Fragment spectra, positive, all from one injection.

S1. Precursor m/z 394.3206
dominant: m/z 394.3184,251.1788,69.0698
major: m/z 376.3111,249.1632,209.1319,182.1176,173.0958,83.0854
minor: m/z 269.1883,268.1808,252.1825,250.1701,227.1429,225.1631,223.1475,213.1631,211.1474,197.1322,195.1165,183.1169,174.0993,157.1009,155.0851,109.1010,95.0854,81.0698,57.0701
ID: Neutral losses: H2O to 376.3111. By mass alone: 157.1009 C12H13+, 155.0851 C12H11+, 109.1010 C8H13+, 95.0854 C7H11+, 83.0854 C6H11+, 81.0698 C6H9+, 69.0698 C5H9+, 57.0701 C4H9+. It comes off at 9.8 min.

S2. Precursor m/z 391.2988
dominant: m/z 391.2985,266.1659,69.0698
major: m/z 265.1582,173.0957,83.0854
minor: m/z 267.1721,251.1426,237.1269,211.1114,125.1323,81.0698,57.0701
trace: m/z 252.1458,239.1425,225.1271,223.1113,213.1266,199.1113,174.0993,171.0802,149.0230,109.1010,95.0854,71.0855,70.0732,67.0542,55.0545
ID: Ion formula probably C28H39O+. Another ion of the same compound would help confirm this. It comes off at 9.7 min.
Fragment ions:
57.0701: C4H9+
69.0698: C5H9+
81.0698: C6H9+
83.0854: C6H11+
95.0854: C7H11+
125.1323: C9H17+
171.0802: C12H11O+
173.0957: C12H13O+
211.1114: C15H15O+
225.1271: C16H17O+
237.1269: C17H17O+
251.1426: C18H19O+
265.1582: C19H21O+
266.1659: C19H22O+•
391.2985: precursor

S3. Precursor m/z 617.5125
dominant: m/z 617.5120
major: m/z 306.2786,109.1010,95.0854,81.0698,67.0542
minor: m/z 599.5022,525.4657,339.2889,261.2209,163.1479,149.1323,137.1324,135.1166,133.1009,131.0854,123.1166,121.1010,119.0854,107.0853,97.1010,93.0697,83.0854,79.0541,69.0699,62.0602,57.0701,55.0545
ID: Ion formula probably C39H69O5+. It comes off at 9.7 min.
Fragment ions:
55.0545: C4H7+
57.0701: C4H9+
67.0542: C5H7+
69.0699: C5H9+
79.0541: C6H7+
81.0698: C6H9+
83.0854: C6H11+
93.0697: C7H9+
95.0854: C7H11+
97.1010: C7H13+
107.0853: C8H11+
109.1010: C8H13+
119.0854: C9H11+
121.1010: C9H13+
123.1166: C9H15+
131.0854: C10H11+
133.1009: C10H13+
135.1166: C10H15+
137.1324: C10H17+
149.1323: C11H17+
163.1479: C12H19+
261.2209: C18H29O+
339.2889: C21H39O3+
525.4657: C36H61O2+ (loss of C3H8O3)
599.5022: C39H67O4+ (loss of H2O)
617.5120: precursor

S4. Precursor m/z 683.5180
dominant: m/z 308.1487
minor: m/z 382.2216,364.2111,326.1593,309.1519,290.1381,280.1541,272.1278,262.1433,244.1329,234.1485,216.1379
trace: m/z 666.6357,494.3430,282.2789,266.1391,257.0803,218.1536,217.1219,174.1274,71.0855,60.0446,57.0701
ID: Ion formula probably C38H71N2O8+. It comes off at 9.7 min.
Fragment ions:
71.0855: C5H11+
216.1379: C14H18NO+
218.1536: C14H20NO+
234.1485: C14H20NO2+
244.1329: C15H18NO2+
262.1433: C15H20NO3+
272.1278: C16H18NO3+
280.1541: C15H22NO4+
290.1381: C16H20NO4+
308.1487: C16H22NO5+
326.1593: C16H24NO6+
364.2111: C20H30NO5+
382.2216: C20H32NO6+

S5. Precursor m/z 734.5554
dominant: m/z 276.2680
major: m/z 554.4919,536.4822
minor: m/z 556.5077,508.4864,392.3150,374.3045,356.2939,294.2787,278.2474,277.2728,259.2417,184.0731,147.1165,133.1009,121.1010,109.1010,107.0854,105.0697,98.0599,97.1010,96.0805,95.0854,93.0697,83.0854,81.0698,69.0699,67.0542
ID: Probably HexCer 37:4;O3, C43H77NO9, as [M+H-H2O]+. A better scan would help confirm this. It comes off at 9.7 min.
Fragment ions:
67.0542: C5H7+
69.0699: C5H9+
81.0698: C6H9+
83.0854: C6H11+
93.0697: C7H9+
95.0854: C7H11+
96.0805: C6H10N+
97.1010: C7H13+
98.0599: C5H8NO+
105.0697: C8H9+
107.0854: C8H11+
109.1010: C8H13+
121.1010: C9H13+
133.1009: C10H13+
147.1165: C11H15+
184.0731: C9H12O4+•
259.2417: C19H31+
276.2680: C19H34N+
278.2474: C18H32NO+
294.2787: C19H36NO+
356.2939: C24H38NO+
374.3045: C24H40NO2+
392.3150: C24H42NO3+
508.4864: C36H62N+
536.4822: C37H62NO+
554.4919: C37H64NO2+
556.5077: C37H66NO2+

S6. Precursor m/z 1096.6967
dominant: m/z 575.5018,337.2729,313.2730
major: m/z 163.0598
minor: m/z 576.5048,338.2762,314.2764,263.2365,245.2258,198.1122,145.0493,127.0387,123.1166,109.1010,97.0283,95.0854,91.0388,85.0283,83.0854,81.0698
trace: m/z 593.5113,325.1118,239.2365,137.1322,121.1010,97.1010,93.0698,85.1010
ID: By mass alone: 163.0598 C6H11O5+, 145.0493 C6H9O4+, 127.0387 C6H7O3+, 123.1166 C9H15+, 109.1010 C8H13+, 97.0283 C5H5O2+, 95.0854 C7H11+, 91.0388 C3H7O3+, 85.0283 C4H5O2+, 83.0854 C6H11+, 81.0698 C6H9+. Often a marker: 163.0598 (hexose oxonium); isomers are possible. It comes off at 9.7 min.

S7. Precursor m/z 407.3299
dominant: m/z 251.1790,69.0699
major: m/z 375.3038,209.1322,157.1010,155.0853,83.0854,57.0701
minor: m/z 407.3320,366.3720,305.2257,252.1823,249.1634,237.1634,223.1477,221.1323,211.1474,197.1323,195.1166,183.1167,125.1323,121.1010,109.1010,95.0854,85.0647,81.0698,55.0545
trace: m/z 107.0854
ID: Ion formula probably C29H43O+. It comes off at 9.6 min.
Fragment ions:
55.0545: C4H7+
57.0701: C4H9+
69.0699: C5H9+
81.0698: C6H9+
83.0854: C6H11+
85.0647: C5H9O+
95.0854: C7H11+
107.0854: C8H11+
109.1010: C8H13+
121.1010: C9H13+
125.1323: C9H17+
155.0853: C12H11+
157.1010: C12H13+
183.1167: C14H15+
195.1166: C15H15+
197.1323: C15H17+
209.1322: C16H17+
211.1474: C16H19+
221.1323: C17H17+
223.1477: C17H19+
237.1634: C18H21+
249.1634: C19H21+
251.1790: C19H23+
305.2257: C23H29+
375.3038: C28H39+ (loss of CH4O)
407.3320: precursor
Structure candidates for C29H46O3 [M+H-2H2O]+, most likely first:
0.17 COC1C=C2C(=CCC3(C)C2CCC3C(C)C=CC(C)C(C)C)C2(C)CCC(O)CC12O
0.83 not listed

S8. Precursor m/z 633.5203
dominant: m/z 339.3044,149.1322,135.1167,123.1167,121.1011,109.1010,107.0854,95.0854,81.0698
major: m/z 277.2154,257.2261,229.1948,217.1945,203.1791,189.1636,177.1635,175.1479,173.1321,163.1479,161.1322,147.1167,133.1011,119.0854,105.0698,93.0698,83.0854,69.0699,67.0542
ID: Ion formula probably C38H74KO4+. Another ion of the same compound would help confirm this. It comes off at 9.7 min.
Fragment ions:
67.0542: C5H7+
69.0699: C5H9+
81.0698: C6H9+
83.0854: C6H11+
93.0698: C7H9+
95.0854: C7H11+
105.0698: C8H9+
107.0854: C8H11+
109.1010: C8H13+
119.0854: C9H11+
121.1011: C9H13+
123.1167: C9H15+
133.1011: C10H13+
135.1167: C10H15+
147.1167: C11H15+
149.1322: C11H17+
161.1322: C12H17+
163.1479: C12H19+
173.1321: C13H17+
175.1479: C13H19+
177.1635: C13H21+
189.1636: C14H21+
203.1791: C15H23+
217.1945: C16H25+
229.1948: C17H25+
257.2261: C19H29+
277.2154: C18H29O2+
339.3044: C25H39+

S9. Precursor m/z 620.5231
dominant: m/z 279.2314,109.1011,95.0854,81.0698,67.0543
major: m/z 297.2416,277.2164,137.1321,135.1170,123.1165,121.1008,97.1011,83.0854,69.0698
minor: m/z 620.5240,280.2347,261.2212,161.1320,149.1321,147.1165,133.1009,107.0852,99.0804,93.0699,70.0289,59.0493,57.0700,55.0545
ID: Ion formula probably C38H70NO5+. It comes off at 9.7 min.
Fragment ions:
55.0545: C4H7+
57.0700: C4H9+
59.0493: C3H7O+
67.0543: C5H7+
69.0698: C5H9+
81.0698: C6H9+
83.0854: C6H11+
93.0699: C7H9+
95.0854: C7H11+
97.1011: C7H13+
99.0804: C6H11O+
107.0852: C8H11+
109.1011: C8H13+
121.1008: C9H13+
123.1165: C9H15+
133.1009: C10H13+
135.1170: C10H15+
137.1321: C10H17+
147.1165: C11H15+
149.1321: C11H17+
161.1320: C12H17+
261.2212: C18H29O+
277.2164: C18H29O2+
279.2314: C18H31O2+
297.2416: C18H33O3+
620.5240: precursor

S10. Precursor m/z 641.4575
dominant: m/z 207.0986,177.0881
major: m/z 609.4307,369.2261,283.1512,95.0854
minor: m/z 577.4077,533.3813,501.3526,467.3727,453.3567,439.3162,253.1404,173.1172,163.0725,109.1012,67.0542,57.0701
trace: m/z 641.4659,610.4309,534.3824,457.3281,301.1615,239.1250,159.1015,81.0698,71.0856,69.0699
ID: Neutral losses: CH4O to 609.4307. By mass alone: 173.1172 C9H17O3+, 109.1012 C8H13+, 95.0854 C7H11+, 67.0542 C5H7+, 57.0701 C4H9+. It comes off at 9.7 min.

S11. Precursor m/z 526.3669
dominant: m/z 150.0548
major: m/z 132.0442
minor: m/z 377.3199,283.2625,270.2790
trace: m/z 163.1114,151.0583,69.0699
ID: Tentative formulas, best first: C36H48NO2+ (score 0.86, explains 90%). If C36H48NO2+: fragment formulas: 377.3199 C28H41+, 283.2625 C18H35O2+, 270.2790 C17H36NO+, 150.0548 C8H8NO2+, 132.0442 C8H6NO+. It comes off at 9.7 min.

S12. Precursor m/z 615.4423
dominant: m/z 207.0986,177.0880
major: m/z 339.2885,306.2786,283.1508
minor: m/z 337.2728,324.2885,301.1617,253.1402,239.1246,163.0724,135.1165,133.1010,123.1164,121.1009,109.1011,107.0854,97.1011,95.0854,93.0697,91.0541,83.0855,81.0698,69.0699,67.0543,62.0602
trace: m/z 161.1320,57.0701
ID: Ion formula probably C30H59N6O7+. It comes off at 9.6 min.
Fragment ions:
57.0701: C4H9+
62.0602: C2H8NO+
67.0543: C5H7+
69.0699: C5H9+
81.0698: C6H9+
83.0855: C6H11+
91.0541: C7H7+
93.0697: C7H9+
95.0854: C7H11+
97.1011: C7H13+
107.0854: C8H11+
109.1011: C8H13+
121.1009: C9H13+
123.1164: C9H15+
133.1010: C10H13+
135.1165: C10H15+
161.1320: C12H17+
163.0724: C6H7N6+
177.0880: C7H9N6+
207.0986: C8H11N6O+
239.1246: C9H15N6O2+
253.1402: C10H17N6O2+
283.1508: C11H19N6O3+
301.1617: C11H21N6O4+
306.2786: C20H36NO+
324.2885: C20H38NO2+
337.2728: C21H37O3+
339.2885: C21H39O3+

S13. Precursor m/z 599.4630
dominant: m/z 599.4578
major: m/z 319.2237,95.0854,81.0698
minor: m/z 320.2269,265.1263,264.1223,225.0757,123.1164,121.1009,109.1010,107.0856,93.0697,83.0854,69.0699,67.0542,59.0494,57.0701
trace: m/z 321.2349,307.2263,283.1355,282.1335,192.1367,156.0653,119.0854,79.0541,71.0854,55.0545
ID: By mass alone: 156.0653 C7H10NO3+, 123.1164 C9H15+, 121.1009 C9H13+, 119.0854 C9H11+, 109.1010 C8H13+, 107.0856 C8H11+, 95.0854 C7H11+, 93.0697 C7H9+, 83.0854 C6H11+, 81.0698 C6H9+, 79.0541 C6H7+, 71.0854 C5H11+, 69.0699 C5H9+, 67.0542 C5H7+, 59.0494 C3H7O+, 57.0701 C4H9+, 55.0545 C4H7+. It comes off at 9.7 min.

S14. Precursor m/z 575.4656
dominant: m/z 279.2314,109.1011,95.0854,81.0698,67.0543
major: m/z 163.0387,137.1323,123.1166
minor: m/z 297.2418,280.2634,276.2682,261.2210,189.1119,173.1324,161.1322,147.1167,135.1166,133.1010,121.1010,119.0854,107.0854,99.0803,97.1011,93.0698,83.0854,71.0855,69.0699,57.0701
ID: Ion formula probably C36H63O5+. A better scan would help confirm this. It comes off at 9.7 min.
Fragment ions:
57.0701: C4H9+
67.0543: C5H7+
69.0699: C5H9+
71.0855: C5H11+
81.0698: C6H9+
83.0854: C6H11+
93.0698: C7H9+
95.0854: C7H11+
97.1011: C7H13+
99.0803: C6H11O+
107.0854: C8H11+
109.1011: C8H13+
119.0854: C9H11+
121.1010: C9H13+
123.1166: C9H15+
133.1010: C10H13+
135.1166: C10H15+
137.1323: C10H17+
147.1167: C11H15+
161.1322: C12H17+
163.0387: C9H7O3+
173.1324: C13H17+
189.1119: C9H17O4+
261.2210: C18H29O+
279.2314: C18H31O2+
297.2418: C18H33O3+

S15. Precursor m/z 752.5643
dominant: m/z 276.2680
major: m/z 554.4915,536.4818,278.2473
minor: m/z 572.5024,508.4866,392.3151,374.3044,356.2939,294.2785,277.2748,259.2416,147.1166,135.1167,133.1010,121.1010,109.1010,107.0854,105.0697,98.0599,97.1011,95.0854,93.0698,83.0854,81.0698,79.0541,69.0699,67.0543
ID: A weak lead: HexCer 37:4;O3, C43H77NO9, [M+H]+. It comes off at 9.7 min.
Fragment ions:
67.0543: C5H7+
69.0699: C5H9+
79.0541: C6H7+
81.0698: C6H9+
83.0854: C6H11+
93.0698: C7H9+
95.0854: C7H11+
97.1011: C7H13+
98.0599: C5H8NO+
105.0697: C8H9+
107.0854: C8H11+
109.1010: C8H13+
121.1010: C9H13+
133.1010: C10H13+
135.1167: C10H15+
147.1166: C11H15+
259.2416: C19H31+
276.2680: C19H34N+
278.2473: C18H32NO+
294.2785: C19H36NO+
356.2939: C24H38NO+
374.3044: C24H40NO2+
392.3151: C24H42NO3+
508.4866: C36H62N+
554.4915: C37H64NO2+
572.5024: C37H66NO3+

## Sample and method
Source: Alternaria
Instrument: Q Exactive
Sample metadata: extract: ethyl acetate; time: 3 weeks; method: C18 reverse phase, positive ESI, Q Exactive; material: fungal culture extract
Data set: Chemical and Genetic Fungal Diversity
MassIVE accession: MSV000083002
